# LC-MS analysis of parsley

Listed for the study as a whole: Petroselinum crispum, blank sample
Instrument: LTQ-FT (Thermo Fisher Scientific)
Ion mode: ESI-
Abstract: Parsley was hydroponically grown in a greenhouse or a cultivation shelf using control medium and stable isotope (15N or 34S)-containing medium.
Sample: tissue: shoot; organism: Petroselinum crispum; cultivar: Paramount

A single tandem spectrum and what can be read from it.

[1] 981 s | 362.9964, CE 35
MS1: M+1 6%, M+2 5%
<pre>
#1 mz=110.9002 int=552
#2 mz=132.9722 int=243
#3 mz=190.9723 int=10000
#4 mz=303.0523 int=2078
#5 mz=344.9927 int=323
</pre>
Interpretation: Likely inorganic or metal-containing ion.
